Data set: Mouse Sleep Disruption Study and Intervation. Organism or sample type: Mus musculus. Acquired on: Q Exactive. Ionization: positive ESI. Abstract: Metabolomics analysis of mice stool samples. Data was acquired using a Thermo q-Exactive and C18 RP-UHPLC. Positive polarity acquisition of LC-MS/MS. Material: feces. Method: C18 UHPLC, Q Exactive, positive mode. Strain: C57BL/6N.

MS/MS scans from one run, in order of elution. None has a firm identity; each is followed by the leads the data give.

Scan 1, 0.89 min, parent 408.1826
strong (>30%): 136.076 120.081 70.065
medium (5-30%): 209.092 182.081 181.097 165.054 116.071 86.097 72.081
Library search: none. Formula: undetermined. Small ions: 120.081 C8H10N+, 116.071 C5H10NO2+, 86.097 C5H12N+, 72.081 C4H10N+, 70.065 C4H8N+.

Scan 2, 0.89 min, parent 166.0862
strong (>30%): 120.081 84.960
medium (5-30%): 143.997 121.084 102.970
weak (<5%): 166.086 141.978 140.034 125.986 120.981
Ion formula C9H12NO2+; adduct and structure open. This scan alone may not settle the call. Some main peaks are unassigned, so the spectrum may be mixed.

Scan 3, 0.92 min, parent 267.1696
strong (>30%): 267.170 [C14H23N2O3+ (precursor)] 250.143 [C14H20NO3+ loss of NH3] 137.060 [C8H9O2+ (piece *Cc1ccc(O)c(OC)c1)] 72.081 [C4H10N+ (piece *CCCCN)]
medium (5-30%): 251.147 179.070 [C10H11O3+ (piece *C(=O)CCc1ccc(O)c(OC)c1)] 138.063
weak (<5%): 180.074 89.107 [C4H13N2+ (piece *NCCCCN)] 73.084
Likely COc1cc(CCC(=O)NCCCCN)ccc1O (C14H22N2O3, [M+H]+). Class: Phenols. (p = 0.76).
Structure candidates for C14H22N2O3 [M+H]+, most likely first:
  COc1cc(CCC(=O)NCCCCN)ccc1O (76%)
  none of these (24%)

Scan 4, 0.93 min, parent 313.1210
strong (>30%): 215.139 [C10H19N2O3+ loss of C4H2OS] 197.128 [C10H17N2O2+ loss of C4H4O2S] 169.133 [C9H17N2O+ loss of C5H4O3S] 136.076 [C8H10NO+ loss of C6H11NO3S] 104.053 [C4H10NS+] 70.065 [C4H8N+] 56.050 [C3H6N+]
medium (5-30%): 116.070 [C5H10NO2+ loss of C9H11NO2S] 86.096 [C5H12N+] 72.081 [C4H10N+]
Ion C14H21N2O4S+, likely [M+H]+ of C14H20N2O4S; structure open. Class: Carboxylic acids and derivatives. (p = 0.88).
Structure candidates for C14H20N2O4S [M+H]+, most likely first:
  Methionyl-tyrosine, CSCCC(N)C(=O)NC(Cc1ccc(O)cc1)C(=O)O (49%)
  Tyr-Met, CSCCC(NC(=O)C(N)Cc1ccc(O)cc1)C(=O)O (4%)
  none of these (47%)

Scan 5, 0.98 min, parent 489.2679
strong (>30%): 230.113 [C9H16N3O4+] 201.087 [C8H13N2O4+] 200.103 [C8H14N3O3+] 171.113 [C8H15N2O2+] 143.117 [C7H15N2O+] 86.096 [C5H12N+] 84.045 [C4H6NO+] 74.060 [C3H8NO+] 72.081 [C4H10N+] 70.065 [C4H8N+]
Ion C20H37N6O8+, likely [M+H]+ of C20H36N6O8; structure open. (p = 0.76)

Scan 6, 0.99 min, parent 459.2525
strong (>30%): 242.150 [C11H20N3O3+] 215.139 [C10H19N2O3+] 116.071 [C5H10NO2+] 101.071 [C4H9N2O+] 86.096 [C5H12N+] 72.081 [C4H10N+] 70.065 [C4H8N+]
medium (5-30%): 200.103 [C8H14N3O3+] 186.124 [C8H16N3O2+] 84.045 [C4H6NO+]
Ion C19H35N6O7+, likely [M+H]+ of C19H34N6O7; structure open. This scan alone may not settle the call. (p = 0.78)

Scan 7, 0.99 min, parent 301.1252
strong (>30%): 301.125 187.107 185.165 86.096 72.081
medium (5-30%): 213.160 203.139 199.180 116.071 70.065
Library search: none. Formula: undetermined. Small ions: 116.071 C5H10NO2+, 86.096 C5H12N+, 72.081 C4H10N+, 70.065 C4H8N+.

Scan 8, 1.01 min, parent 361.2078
strong (>30%): 230.113 [C9H16N3O4+ loss of C6H13NO2] 132.102 [C6H14NO2+] 119.081 [C4H11N2O2+] 86.096 [C5H12N+] 74.060 [C3H8NO+] 72.081 [C4H10N+]
medium (5-30%): 195.077 [C9H11N2O3+ loss of C6H18N2O3] 159.077 [C6H11N2O3+] 84.045 [C4H6NO+] 70.065 [C4H8N+]
Tentatively Gln-Thr-Leu, CC(C)CC(NC(=O)C(NC(=O)C(N)CCC(N)=O)C(C)O)C(=O)O or a related isomer (C15H28N4O6, [M+H]+). (p = 0.51).
Structure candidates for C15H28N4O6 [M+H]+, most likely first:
  Gln-Thr-Leu, CC(C)CC(NC(=O)C(NC(=O)C(N)CCC(N)=O)C(C)O)C(=O)O (30%)
  Gln-Thr-Ile, CCC(C)C(NC(=O)C(NC(=O)C(N)CCC(N)=O)C(C)O)C(=O)O (11%)
  none of these (59%)

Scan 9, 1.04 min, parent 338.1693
strong (>30%): 191.117 [C11H15N2O+ loss of C5H9NO4] 129.102 [C6H13N2O+] 120.081 [C8H10N+] 72.081 [C4H10N+]
medium (5-30%): 182.081 [C9H12NO3+ loss of C7H12N2O2] 166.086 [C9H12NO2+ loss of C7H12N2O3] 165.055 [C9H9O3+ loss of C7H15N3O2] 136.075 [C8H10NO+] 86.096 [C5H12N+] 70.065 [C4H8N+]
Tentatively Thr-Ala-Phe, CC(NC(=O)C(N)C(C)O)C(=O)NC(Cc1ccccc1)C(=O)O or a related isomer (C16H23N3O5, [M+H]+). (p = 0.51)

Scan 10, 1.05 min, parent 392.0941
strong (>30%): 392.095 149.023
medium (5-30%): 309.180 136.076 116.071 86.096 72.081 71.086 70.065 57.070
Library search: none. Formula: undetermined. Small ions: 136.076 C8H10NO+, 116.071 C5H10NO2+, 86.096 C5H12N+, 72.081 C4H10N+, 71.086 C5H11+, 70.065 C4H8N+, 57.070 C4H9+.

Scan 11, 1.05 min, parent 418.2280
strong (>30%): 201.124 [C9H17N2O3+] 173.128 [C8H17N2O2+] 86.096 [C5H12N+] 72.081 [C4H10N+] 70.065 [C4H8N+]
medium (5-30%): 203.102 [C8H15N2O4+] 159.076 [C6H11N2O3+] 132.102 [C6H14NO2+] 131.081 [C5H11N2O2+] 74.060 [C3H8NO+]
Best ion formula, uncertain: C17H32N5O7+. This scan alone may not settle the call. (p = 0.70)

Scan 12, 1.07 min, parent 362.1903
strong (>30%): 309.180 231.097 [C9H15N2O5+ loss of C6H13NO2] 203.102 [C8H15N2O4+ loss of C7H13NO3] 140.070 [C7H10NO2+] 132.102 [C6H14NO2+] 86.096 [C5H12N+] 74.060 [C3H8NO+] 72.081 [C4H10N+]
medium (5-30%): 185.092 [C8H13N2O3+ loss of C7H15NO4] 119.081 [C4H11N2O2+]
Tentatively Thr-Glu-Ile, CCC(C)C(NC(=O)C(CCC(=O)O)NC(=O)C(N)C(C)O)C(=O)O or a related isomer (C15H27N3O7, [M+H]+). (p = 0.51).
Structure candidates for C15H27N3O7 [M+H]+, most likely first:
  Thr-Glu-Leu, CC(C)CC(NC(=O)C(CCC(=O)O)NC(=O)C(N)C(C)O)C(=O)O (25%)
  Thr-Glu-Ile, CCC(C)C(NC(=O)C(CCC(=O)O)NC(=O)C(N)C(C)O)C(=O)O (9%)
  none of these (66%)

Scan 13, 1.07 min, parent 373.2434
strong (>30%): 147.076 [C5H11N2O3+] 130.050 [C5H8NO3+] 86.096 [C5H12N+]
medium (5-30%): 310.158 260.160 [C11H22N3O4+ loss of C6H11NO] 199.180 [C11H23N2O+ loss of C6H10N2O4] 84.081 [C5H10N+] 84.044 [C4H6NO+] 72.081 [C4H10N+] 70.065 [C4H8N+]
Tentatively Ile-Ile-Gln, CCC(C)C(N)C(=O)NC(C(=O)NC(CCC(N)=O)C(=O)O)C(C)CC or a related isomer (C17H32N4O5, [M+H]+). (p = 0.52).
Structure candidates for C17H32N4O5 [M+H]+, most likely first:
  Ile-Ile-Gln, CCC(C)C(N)C(=O)NC(C(=O)NC(CCC(N)=O)C(=O)O)C(C)CC (12%)
  Ile-Leu-Gln, CCC(C)C(N)C(=O)NC(CC(C)C)C(=O)NC(CCC(N)=O)C(=O)O (4%)
  Leu-Leu-Gln, CC(C)CC(N)C(=O)NC(CC(C)C)C(=O)NC(CCC(N)=O)C(=O)O (3%)
  none of these (81%)

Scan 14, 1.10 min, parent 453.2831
strong (>30%): 237.134 [C11H17N4O2+] 209.140 [C10H17N4O+] 110.071 [C5H8N3+]
medium (5-30%): 453.282 [C21H37N6O5+ (precursor)] 318.192 [C16H24N5O2+ loss of C5H13NO3] 213.123 [C10H17N2O3+] 164.118 [C9H14N3+] 156.077 [C6H10N3O2+] 72.081 [C4H10N+] 70.065 [C4H8N+]
Ion C21H37N6O5+, likely [M+H]+ of C21H36N6O5; structure open. (p = 0.90).
Structure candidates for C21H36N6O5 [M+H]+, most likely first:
  CC(C)C(NC(=O)C(NC(=O)C(NC(=O)C(N)Cc1cnc[nH]1)C(C)C)C(C)C)C(=O)O (in silico) (16%)
  none of these (84%)

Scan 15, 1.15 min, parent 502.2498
strong (>30%): 215.139 [C10H19N2O3+] 187.107 [C8H15N2O3+] 86.096 [C5H12N+] 72.081 [C4H10N+] 70.065 [C4H8N+]
medium (5-30%): 226.082 [C9H12N3O4+] 197.129 [C10H17N2O2+] 185.092 [C8H13N2O3+] 87.055 [C3H7N2O+] 84.044 [C4H6NO+]
Best ion formula, uncertain: C21H36N5O9+. This spectrum alone may not be enough to confirm it. (p = 0.62)

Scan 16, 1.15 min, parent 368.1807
strong (>30%): 166.086 [C9H12NO2+] 159.113 [C7H15N2O2+] 120.081 [C8H10N+] 72.081 [C4H10N+] 70.065 [C4H8N+]
medium (5-30%): 203.067 [C7H11N2O5+ loss of C10H15NO] 187.108 [C8H15N2O3+ loss of C9H11NO3] 175.071 [C6H11N2O4+ loss of C11H15NO2] 157.061 [C6H9N2O3+] 110.071 [C5H8N3+]
Tentatively Ser-Val-Tyr, CC(C)C(NC(=O)C(N)CO)C(=O)NC(Cc1ccc(O)cc1)C(=O)O or a related isomer (C17H25N3O6, [M+H]+). (p = 0.52).
Structure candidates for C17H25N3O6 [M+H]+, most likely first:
  Ser-Val-Tyr, CC(C)C(NC(=O)C(N)CO)C(=O)NC(Cc1ccc(O)cc1)C(=O)O (28%)
  Val-Ser-Tyr, CC(C)C(N)C(=O)NC(CO)C(=O)NC(Cc1ccc(O)cc1)C(=O)O (5%)
  none of these (67%)

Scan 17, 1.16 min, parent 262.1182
strong (>30%): 245.092 [C13H13N2O3+ loss of NH3] 86.096 [C5H12N+ loss of C8H4N2O3]
medium (5-30%): 203.081 [C11H11N2O2+ loss of C2H5NO] 170.060 [C11H8NO+ loss of C2H8N2O2] 159.092 [C10H11N2+ loss of C3H5NO3] 150.058 144.081 [C10H10N+ loss of C3H6N2O3] 132.102 132.081 [C9H10N+ loss of C4H6N2O3] 84.044 [C4H6NO+ loss of C9H10N2O2]
[M+H]+ of C13H15N3O3; probably Trp-gly, NC(Cc1c[nH]c2ccccc12)C(=O)NCC(=O)O or a near isomer. Class: Carboxylic acids and derivatives. (p = 0.78).
Structure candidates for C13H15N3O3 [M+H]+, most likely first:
  Trp-gly, NC(Cc1c[nH]c2ccccc12)C(=O)NCC(=O)O (78%)
  none of these (22%)

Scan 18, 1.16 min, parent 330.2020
strong (>30%): 217.118 [C9H17N2O4+ loss of C6H11NO] 72.081 [C4H10N+] 70.065 [C4H8N+]
medium (5-30%): 330.202 [C15H28N3O5+ (precursor)] 229.154 [C11H21N2O3+ loss of C4H7NO2] 214.118 [C9H16N3O3+ loss of C6H12O2] 211.144 [C11H19N2O2+ loss of C4H9NO3] 199.108 [C9H15N2O3+ loss of C6H13NO2] 183.149 [C10H19N2O+ loss of C5H9NO4] 86.096 [C5H12N+]
Ion C15H28N3O5+, likely [M+H]+ of C15H27N3O5; structure open. (p = 0.83)

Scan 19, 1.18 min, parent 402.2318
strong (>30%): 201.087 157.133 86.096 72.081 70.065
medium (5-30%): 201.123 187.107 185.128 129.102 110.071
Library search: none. Formula: undetermined. Small ions: 86.096 C5H12N+, 72.081 C4H10N+, 70.065 C4H8N+.

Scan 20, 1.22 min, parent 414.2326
strong (>30%): 229.155 [C11H21N2O3+ loss of C7H11N3O3] 187.107 [C8H15N2O3+] 86.096 [C5H12N+] 70.065 [C4H8N+]
medium (5-30%): 244.128 [C10H18N3O4+ loss of C8H14N2O2] 227.103 [C10H15N2O4+ loss of C8H17N3O2] 213.088 [C9H13N2O4+] 203.103 [C8H15N2O4+] 200.139 [C9H18N3O2+] 87.055 [C3H7N2O+]
Best ion formula, uncertain: C18H32N5O6+. (p = 0.56)

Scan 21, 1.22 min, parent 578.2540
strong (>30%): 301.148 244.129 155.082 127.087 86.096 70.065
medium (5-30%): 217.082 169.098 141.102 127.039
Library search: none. Formula: undetermined. Small ions: 127.039 C6H7O3+, 86.096 C5H12N+, 70.065 C4H8N+.

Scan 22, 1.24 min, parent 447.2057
strong (>30%): 201.123 [C9H17N2O3+] 132.102 [C6H14NO2+] 102.055 [C4H8NO2+] 86.096 [C5H12N+] 72.081 [C4H10N+]
medium (5-30%): 201.087 [C8H13N2O4+] 187.071 [C7H11N2O4+] 173.092 [C7H13N2O3+] 84.044 [C4H6NO+] 70.065 [C4H8N+]
Ion C18H31N4O9+, likely [M+H]+ of C18H30N4O9; structure open. (p = 0.78)

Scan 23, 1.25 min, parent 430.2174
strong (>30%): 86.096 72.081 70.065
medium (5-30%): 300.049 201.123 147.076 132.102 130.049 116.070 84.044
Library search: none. Ranked ion formulas (unconfirmed): C19H32N3O8+ (score 0.18, explains 95%). Small ions: 147.076 C5H11N2O3+, 130.049 C5H8NO3+, 116.070 C5H10NO2+, 86.096 C5H12N+, 84.044 C4H6NO+, 72.081 C4H10N+, 70.065 C4H8N+.

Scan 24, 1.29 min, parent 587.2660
strong (>30%): 246.042 213.087 185.092 [C8H13N2O3+] 102.055 [C4H8NO2+] 72.081 [C4H10N+] 70.065 [C4H8N+]
medium (5-30%): 342.130 [C14H20N3O7+] 200.037 129.102 [C6H13N2O+] 86.096 [C5H12N+]
Best ion formula, uncertain: C24H39N6O11+. (p = 0.53).
Structure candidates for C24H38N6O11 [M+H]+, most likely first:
  CCC(C)C(NC(=O)C(N)CC(=O)O)C(=O)N1CCCC1C(=O)NC(CCC(=O)O)C(=O)NC(CC(N)=O)C(=O)O (9%)
  CCC(C)C(NC(=O)C(CC(N)=O)NC(=O)C(CC(=O)O)NC(=O)C1CCCN1C(=O)C(N)CCC(=O)O)C(=O)O (in silico) (5%)
  none of these (86%)

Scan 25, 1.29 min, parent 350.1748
strong (>30%): 205.101 [C8H17N2O2S+ loss of C6H11NO3] 201.123 [C9H17N2O3+ loss of C5H11NO2S] 173.128 [C8H17N2O2+ loss of C6H11NO3S] 157.097 [C7H13N2O2+ loss of C7H15NO3S] 128.107 [C7H14NO+] 120.081 [C8H10N+] 86.096 [C5H12N+] 74.060 [C3H8NO+] 72.081 [C4H10N+] 70.065 [C4H8N+]
Tentatively Thr-Met-Val, CSCCC(NC(=O)C(N)C(C)O)C(=O)NC(C(=O)O)C(C)C or a related isomer (C14H27N3O5S, [M+H]+). (p = 0.51).
Structure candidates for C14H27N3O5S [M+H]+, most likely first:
  Thr-Met-Val, CSCCC(NC(=O)C(N)C(C)O)C(=O)NC(C(=O)O)C(C)C (32%)
  none of these (68%)

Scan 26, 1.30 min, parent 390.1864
strong (>30%): 149.023 [C8H5O3+] 132.102 [C6H14NO2+] 102.055 [C4H8NO2+] 86.096 [C5H12N+] 84.044 [C4H6NO+]
medium (5-30%): 307.164 243.134 [C11H19N2O4+ loss of C5H9NO4] 241.081 [C10H13N2O5+ loss of C6H15NO3] 213.087 [C9H13N2O4+ loss of C7H15NO4] 195.076 [C9H11N2O3+ loss of C7H17NO5]
Tentatively Glu-Glu-Leu, CC(C)CC(NC(=O)C(CCC(=O)O)NC(=O)C(N)CCC(=O)O)C(=O)O or a related isomer (C16H27N3O8, [M+H]+). (p = 0.51).
Structure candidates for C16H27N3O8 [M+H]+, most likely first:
  Glu-Glu-Leu, CC(C)CC(NC(=O)C(CCC(=O)O)NC(=O)C(N)CCC(=O)O)C(=O)O (34%)
  Glu-Glu-Ile, CCC(C)C(NC(=O)C(CCC(=O)O)NC(=O)C(N)CCC(=O)O)C(=O)O (10%)
  none of these (56%)

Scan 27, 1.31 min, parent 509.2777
strong (>30%): 509.275 [C28H37N4O5+ (precursor)] 364.118 [C21H18NO5+ loss of C7H19N3] 129.138 [C7H17N2+] 112.112 [C7H14N+] 70.065 [C4H8N+]
medium (5-30%): 435.189 [C25H27N2O5+ loss of C3H10N2] 279.132 [C14H19N2O4+] 140.068 84.081 [C5H10N+] 72.081 [C4H10N+]
Best ion formula, uncertain: C28H37N4O5+. This scan alone may not settle the call. (p = 0.71)

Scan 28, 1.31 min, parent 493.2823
strong (>30%): 493.280 [C28H37N4O4+ (precursor)] 112.112 [C7H14N+]
medium (5-30%): 212.175 [C11H22N3O+] 198.160 [C10H20N3O+] 155.118 [C8H15N2O+] 129.139 [C7H17N2+] 86.097 [C5H12N+] 84.081 [C5H10N+] 72.081 [C4H10N+] 70.065 [C4H8N+]
Ion C28H37N4O4+, likely [M+H]+ of C28H36N4O4; structure open. This scan alone may not settle the call. (p = 0.75).
Structure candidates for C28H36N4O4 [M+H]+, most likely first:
  O=C1C2c3cc(ccc3OC2c2ccc(O)cc2)C2CC(O)=NCCCN1CCCCNCCCN2 (30%)
  O=C1CC2NCCCNCCCCN(CCCN1)C(=O)C=Cc1ccc(O)c(c1)Oc1ccc2cc1 (7%)
  O=C1CC2NCCCNCCCCN(CCCN1)C(=O)C1c3c(cccc32)OC1c1ccc(O)cc1 (4%)
  none of these (59%)

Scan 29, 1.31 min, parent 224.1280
strong (>30%): 224.128 [C12H18NO3+ (precursor)] 165.055 [C9H9O3+ loss of C3H9N] 93.070 [C7H9+ loss of C5H9NO3]
medium (5-30%): 200.972 177.956 161.107 155.975 134.096 [C9H12N+ loss of C3H6O3] 121.065 [C8H9O+ loss of C4H9NO2] 58.066 [C3H8N+ loss of C9H10O3]
Ion formula C12H18NO3+; adduct and structure open. This scan alone may not settle the call. (p = 0.98)

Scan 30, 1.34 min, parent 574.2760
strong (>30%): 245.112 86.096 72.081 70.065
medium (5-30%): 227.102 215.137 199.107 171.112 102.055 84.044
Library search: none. Formula: undetermined. Small ions: 102.055 C4H8NO2+, 86.096 C5H12N+, 84.044 C4H6NO+, 72.081 C4H10N+, 70.065 C4H8N+.
